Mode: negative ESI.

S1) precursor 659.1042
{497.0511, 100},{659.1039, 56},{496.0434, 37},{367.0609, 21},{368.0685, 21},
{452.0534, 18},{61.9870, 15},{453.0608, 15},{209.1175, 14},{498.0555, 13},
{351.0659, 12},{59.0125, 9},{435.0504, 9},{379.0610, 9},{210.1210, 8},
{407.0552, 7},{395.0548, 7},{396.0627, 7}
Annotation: Ion formula probably C33H23O15-. CE 27.5.
Assigned peaks: m/z 368.0685 C23H12O5-• | m/z 659.1039 C33H23O15- precursor

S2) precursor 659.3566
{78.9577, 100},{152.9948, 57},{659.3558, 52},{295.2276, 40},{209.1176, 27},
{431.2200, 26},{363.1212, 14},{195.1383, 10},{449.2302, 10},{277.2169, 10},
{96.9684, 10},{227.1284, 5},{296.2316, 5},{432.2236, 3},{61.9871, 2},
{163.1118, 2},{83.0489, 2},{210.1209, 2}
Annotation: Ion formula C33H56O11P-; adduct and structure open. CE 27.5.

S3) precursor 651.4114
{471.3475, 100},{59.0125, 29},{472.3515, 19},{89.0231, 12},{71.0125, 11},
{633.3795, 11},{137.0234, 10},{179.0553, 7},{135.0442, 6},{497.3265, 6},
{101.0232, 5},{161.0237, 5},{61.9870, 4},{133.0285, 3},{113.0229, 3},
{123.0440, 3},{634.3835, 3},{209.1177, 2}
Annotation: Ion formula probably C36H59O10-. This spectrum alone may not be enough to confirm it. CE 27.5.
Assigned peaks: m/z 161.0237 C9H5O3- | m/z 179.0553 C6H11O6- | m/z 471.3475 C30H47O4- (C6H12O6 lost)

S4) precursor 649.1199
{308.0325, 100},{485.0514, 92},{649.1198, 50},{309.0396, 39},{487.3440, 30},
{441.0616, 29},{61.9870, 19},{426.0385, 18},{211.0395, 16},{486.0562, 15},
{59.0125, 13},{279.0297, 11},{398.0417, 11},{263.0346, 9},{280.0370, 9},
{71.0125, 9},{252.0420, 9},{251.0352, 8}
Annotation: Ion formula probably C32H25O15-. CE 27.5.
Assigned peaks: m/z 211.0395 C13H7O3- | m/z 441.0616 C25H13O8- | m/z 649.1198 C32H25O15- precursor

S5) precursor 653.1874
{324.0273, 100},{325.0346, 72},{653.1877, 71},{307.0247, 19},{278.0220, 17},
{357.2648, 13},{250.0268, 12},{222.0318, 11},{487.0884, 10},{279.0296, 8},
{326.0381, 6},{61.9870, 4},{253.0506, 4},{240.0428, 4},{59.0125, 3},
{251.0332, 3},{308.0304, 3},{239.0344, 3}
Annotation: Ion formula probably C33H33O14-. CE 27.5.
Assigned peaks: m/z 487.0884 C23H19O12- (C10H14O2 lost) | m/z 653.1877 C33H33O14- precursor

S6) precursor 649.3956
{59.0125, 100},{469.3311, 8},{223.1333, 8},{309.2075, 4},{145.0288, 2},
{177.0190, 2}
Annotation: Ion formula C36H57O10-; adduct and structure open. CE 27.5.

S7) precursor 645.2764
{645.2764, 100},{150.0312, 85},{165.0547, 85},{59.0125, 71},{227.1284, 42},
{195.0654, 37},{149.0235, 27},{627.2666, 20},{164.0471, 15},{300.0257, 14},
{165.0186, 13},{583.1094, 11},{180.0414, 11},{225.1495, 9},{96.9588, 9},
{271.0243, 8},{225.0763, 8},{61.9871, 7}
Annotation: Losses from the precursor: H2O to 627.2666. Small ions: 150.0312 C6H4N3O2-. CE 27.5.

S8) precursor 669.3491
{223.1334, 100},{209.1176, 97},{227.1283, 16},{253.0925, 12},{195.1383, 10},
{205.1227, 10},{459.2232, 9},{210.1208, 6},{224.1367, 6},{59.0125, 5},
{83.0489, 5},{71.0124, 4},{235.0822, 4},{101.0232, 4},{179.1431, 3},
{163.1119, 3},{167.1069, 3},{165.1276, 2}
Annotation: Ion formula probably C34H53O13-. CE 27.5.
Assigned peaks: m/z 195.1383 C12H19O2- | m/z 205.1227 C13H17O2- | m/z 209.1176 C12H17O3- | m/z 223.1334 C13H19O3- | m/z 227.1283 C12H19O4- | m/z 235.0822 C9H15O7- | m/z 253.0925 C9H17O8- | m/z 459.2232 C22H35O10-

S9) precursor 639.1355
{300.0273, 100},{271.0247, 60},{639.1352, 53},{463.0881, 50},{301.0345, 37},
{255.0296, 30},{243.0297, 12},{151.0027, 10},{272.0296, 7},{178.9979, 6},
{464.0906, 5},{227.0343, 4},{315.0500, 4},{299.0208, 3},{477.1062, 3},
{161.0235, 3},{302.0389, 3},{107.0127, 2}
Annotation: [M-H]- of C31H28O15; a weak lead is Quercetin-3-O-(6"-feruloyl)-.beta.-galactopyranoside, COc1cc(C=CC(=O)OCC2OC(Oc3c(-c4ccc(O)c(O)c4)oc4cc(O)cc(O)c4c3=O)C(O)C(O)C2O)ccc1O or something close to it. Likely class: Flavonoids. CE 27.5.
Assigned peaks: m/z 243.0297 C13H7O5- | m/z 300.0273 C15H8O7-• | m/z 463.0881 C21H19O12- (C10H8O3 lost) | m/z 639.1352 C31H27O15- precursor
Candidates for C31H28O15 [M-H]-, with the chance of each: Quercetin-3-O-(6"-feruloyl)-.beta.-galactopyranoside, COc1cc(C=CC(=O)OCC2OC(Oc3c(-c4ccc(O)c(O)c4)oc4cc(O)cc(O)c4c3=O)C(O)C(O)C2O)ccc1O: 0.38 | COc1ccc(C=CC(=O)OCC2OC(Oc3c(-c4ccc(O)c(O)c4)oc4cc(O)cc(O)c4c3=O)C(O)C(O)C2O)cc1O (in silico): 0.03 | not listed: 0.59

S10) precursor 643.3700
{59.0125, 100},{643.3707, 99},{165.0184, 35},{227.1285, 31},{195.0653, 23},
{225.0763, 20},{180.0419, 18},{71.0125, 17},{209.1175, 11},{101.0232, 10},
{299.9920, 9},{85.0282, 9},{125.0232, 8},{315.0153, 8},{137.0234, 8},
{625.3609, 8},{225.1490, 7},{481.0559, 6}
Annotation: Formula candidates: C34H51N4O8- 0.08. CE 27.5.

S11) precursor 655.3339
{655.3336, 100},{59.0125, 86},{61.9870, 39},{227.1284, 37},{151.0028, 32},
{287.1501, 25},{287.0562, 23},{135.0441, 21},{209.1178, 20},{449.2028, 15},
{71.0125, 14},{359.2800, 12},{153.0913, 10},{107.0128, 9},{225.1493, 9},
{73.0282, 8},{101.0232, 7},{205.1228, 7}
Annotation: Ion formula probably C33H51O13-. CE 27.5.

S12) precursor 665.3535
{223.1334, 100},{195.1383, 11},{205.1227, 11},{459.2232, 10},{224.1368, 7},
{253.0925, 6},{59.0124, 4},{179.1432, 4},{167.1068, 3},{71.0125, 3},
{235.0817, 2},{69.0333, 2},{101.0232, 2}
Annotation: Ion formula probably C35H53O12-. CE 27.5.
Assigned peaks: m/z 195.1383 C12H19O2- | m/z 205.1227 C13H17O2- | m/z 223.1334 C13H19O3- | m/z 253.0925 C9H17O8- | m/z 459.2232 C22H35O10-

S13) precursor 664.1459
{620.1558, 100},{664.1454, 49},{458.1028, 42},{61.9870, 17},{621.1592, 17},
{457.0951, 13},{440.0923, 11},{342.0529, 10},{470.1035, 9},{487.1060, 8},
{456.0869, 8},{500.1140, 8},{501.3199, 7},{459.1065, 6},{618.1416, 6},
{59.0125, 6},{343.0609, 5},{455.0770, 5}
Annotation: Losses from the precursor: CO2 to 620.1558. Formula candidates: C36H26NO12- 0.54. Assuming C36H26NO12-: fragments: 620.1558 C35H26NO10-, 618.1416 C35H24NO10-, 500.1140 C31H18NO6-, 470.1035 C30H16NO5-, 458.1028 C29H16NO5-, 455.0770 C26H15O8-, 343.0609 C21H11O5-. CE 27.5.

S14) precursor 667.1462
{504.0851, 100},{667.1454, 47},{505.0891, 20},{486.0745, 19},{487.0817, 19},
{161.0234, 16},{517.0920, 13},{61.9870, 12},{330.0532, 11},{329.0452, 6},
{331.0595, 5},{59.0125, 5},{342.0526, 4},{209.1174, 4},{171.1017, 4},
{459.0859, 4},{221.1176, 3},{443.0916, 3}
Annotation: Ion formula probably C36H27O13-. CE 27.5.
Assigned peaks: m/z 504.0851 C30H16O8-• | m/z 517.0920 C31H17O8- (C5H10O5 lost) | m/z 667.1454 C36H27O13- precursor

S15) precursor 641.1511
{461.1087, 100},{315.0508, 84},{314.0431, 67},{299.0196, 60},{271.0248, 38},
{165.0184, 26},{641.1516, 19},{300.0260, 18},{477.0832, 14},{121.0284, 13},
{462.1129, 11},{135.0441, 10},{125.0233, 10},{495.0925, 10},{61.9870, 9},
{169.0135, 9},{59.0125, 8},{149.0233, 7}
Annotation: Likely formula C31H30O15 ([M-H]-, ion C31H29O15-). CE 27.5.
Assigned peaks: m/z 169.0135 C7H5O5- | m/z 314.0431 C16H10O7-• | m/z 315.0508 C16H11O7- | m/z 461.1087 C22H21O11- (C9H8O4 lost) | m/z 477.0832 C25H17O10- (C6H12O5 lost) | m/z 495.0925 C25H19O11- (C6H10O4 lost) | m/z 641.1516 C31H29O15- precursor

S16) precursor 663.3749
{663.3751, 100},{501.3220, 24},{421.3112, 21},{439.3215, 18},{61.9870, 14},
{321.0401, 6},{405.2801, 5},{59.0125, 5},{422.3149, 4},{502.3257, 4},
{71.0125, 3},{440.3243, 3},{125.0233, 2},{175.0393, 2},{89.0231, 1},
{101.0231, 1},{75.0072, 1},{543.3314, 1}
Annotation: Losses from the precursor: C6H10O5 to 501.3220. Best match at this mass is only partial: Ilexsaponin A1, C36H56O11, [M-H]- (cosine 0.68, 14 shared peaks). CE 27.5.

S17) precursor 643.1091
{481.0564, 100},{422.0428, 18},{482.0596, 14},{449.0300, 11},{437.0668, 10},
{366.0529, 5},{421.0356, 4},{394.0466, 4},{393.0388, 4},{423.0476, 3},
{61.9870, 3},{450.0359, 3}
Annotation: [M-H]- of C33H24O14; a weak lead is O=c1ccc2ccc(Oc3cc4ccc(OC5OC(CO)C(O)C(O)C5O)c(-c5c(O)ccc6ccc(=O)oc56)c4oc3=O)cc2o1 or something close to it. Likely class: Coumarins and derivatives. CE 27.5.

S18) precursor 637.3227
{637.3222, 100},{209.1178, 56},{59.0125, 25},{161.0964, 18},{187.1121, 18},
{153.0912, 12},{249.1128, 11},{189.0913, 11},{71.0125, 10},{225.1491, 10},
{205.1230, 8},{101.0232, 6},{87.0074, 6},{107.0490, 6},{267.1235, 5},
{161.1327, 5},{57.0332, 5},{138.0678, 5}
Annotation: Small ions: 138.0678 C6H8N3O-. CE 27.5.

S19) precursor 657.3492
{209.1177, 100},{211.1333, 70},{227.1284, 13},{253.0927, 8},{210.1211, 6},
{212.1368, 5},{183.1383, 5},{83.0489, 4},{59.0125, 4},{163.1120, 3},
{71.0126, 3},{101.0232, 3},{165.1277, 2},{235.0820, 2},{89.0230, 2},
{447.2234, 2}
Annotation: Likely formula C33H54O13 ([M-H]-, ion C33H53O13-). CE 27.5.
Assigned peaks: m/z 183.1383 C11H19O2- | m/z 209.1177 C12H17O3- | m/z 211.1333 C12H19O3- | m/z 227.1284 C12H19O4- | m/z 253.0927 C9H17O8-

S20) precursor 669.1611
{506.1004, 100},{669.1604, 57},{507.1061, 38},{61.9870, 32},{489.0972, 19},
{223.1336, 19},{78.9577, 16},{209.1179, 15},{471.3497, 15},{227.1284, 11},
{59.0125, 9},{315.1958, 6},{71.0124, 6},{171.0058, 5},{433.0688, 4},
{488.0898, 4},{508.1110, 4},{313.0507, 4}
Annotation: Ion formula probably C36H29O13-. CE 27.5.
Assigned peaks: m/z 209.1179 C12H17O3- | m/z 489.0972 C30H17O7- (C6H12O6 lost) | m/z 506.1004 C30H18O8-• | m/z 669.1604 C36H29O13- precursor

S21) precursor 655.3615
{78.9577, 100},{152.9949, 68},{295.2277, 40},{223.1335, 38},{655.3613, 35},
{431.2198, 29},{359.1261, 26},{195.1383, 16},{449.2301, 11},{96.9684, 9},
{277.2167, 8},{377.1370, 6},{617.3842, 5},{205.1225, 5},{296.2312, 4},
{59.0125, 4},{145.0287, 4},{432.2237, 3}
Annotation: Ion formula C34H56O10P-; adduct and structure open. CE 27.5.

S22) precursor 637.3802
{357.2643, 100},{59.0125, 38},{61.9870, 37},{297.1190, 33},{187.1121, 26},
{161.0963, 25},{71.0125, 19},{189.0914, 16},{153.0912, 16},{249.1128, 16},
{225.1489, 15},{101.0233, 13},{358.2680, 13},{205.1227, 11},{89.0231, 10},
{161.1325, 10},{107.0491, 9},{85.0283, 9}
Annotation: Unknown. CE 27.5.

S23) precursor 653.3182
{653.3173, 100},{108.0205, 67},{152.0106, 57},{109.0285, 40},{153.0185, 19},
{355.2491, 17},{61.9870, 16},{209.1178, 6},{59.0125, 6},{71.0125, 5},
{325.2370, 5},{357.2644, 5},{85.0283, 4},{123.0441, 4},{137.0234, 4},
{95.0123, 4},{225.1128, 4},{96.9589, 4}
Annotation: Small ions: 108.0205 C4H2N3O-. Formula candidates: C34H45N4O9- 0.08. CE 27.5.

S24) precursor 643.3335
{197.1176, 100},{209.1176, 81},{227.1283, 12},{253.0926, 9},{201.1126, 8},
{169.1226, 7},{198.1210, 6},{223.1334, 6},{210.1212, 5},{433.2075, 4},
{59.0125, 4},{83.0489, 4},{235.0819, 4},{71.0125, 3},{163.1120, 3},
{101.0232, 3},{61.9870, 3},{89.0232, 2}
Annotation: Likely formula C32H52O13 ([M-H]-, ion C32H51O13-). CE 27.5.
Assigned peaks: m/z 197.1176 C11H17O3- | m/z 201.1126 C10H17O4- | m/z 209.1176 C12H17O3- | m/z 223.1334 C13H19O3- | m/z 227.1283 C12H19O4- | m/z 253.0926 C9H17O8- | m/z 433.2075 C20H33O10-

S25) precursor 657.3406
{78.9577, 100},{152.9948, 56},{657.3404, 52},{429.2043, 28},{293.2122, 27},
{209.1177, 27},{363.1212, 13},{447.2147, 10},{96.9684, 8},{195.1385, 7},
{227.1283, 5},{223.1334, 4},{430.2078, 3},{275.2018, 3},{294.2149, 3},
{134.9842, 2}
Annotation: Ion formula C33H54O11P-; adduct and structure open. CE 27.5.

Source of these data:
Source given for the study: Carya illinoinensis
Mass spectrometer: Q Exactive
Dataset: Reference metabolome of Carya illinoinensis, several tissues, redundant spectra removed
